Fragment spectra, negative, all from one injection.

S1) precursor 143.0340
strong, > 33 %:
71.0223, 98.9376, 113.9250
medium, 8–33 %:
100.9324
Reads as inorganic or metal-containing ion. A better scan would help confirm this. (p = 0.78) The spectrum may be mixed. Retention time: 27.7 min. Energy setting: 21.5.

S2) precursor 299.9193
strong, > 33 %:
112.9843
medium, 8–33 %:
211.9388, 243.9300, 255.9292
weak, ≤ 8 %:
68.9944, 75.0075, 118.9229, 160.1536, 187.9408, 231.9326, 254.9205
Reads as inorganic or metal-containing ion. (p = 0.80). Retention time: 27.7 min. Energy setting: 21.5.

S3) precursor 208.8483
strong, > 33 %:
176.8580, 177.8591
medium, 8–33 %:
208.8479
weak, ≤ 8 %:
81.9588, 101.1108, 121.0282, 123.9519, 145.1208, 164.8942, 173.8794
Reads as inorganic or metal-containing ion. (p = 0.80). Retention time: 27.7 min. Energy setting: 21.5.

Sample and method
Organism or sample type: Solanum lycopersicum
MS platform: Thermo Q Exactive Plus Orbitrap
Preparation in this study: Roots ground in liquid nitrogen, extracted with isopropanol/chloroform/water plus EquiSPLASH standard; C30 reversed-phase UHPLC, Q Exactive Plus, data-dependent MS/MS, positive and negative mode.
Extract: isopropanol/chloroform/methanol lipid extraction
Treatment: control (no waterlogging)
Method: C30 reversed phase, negative mode
Material: roots
Strain: Moneymaker
Data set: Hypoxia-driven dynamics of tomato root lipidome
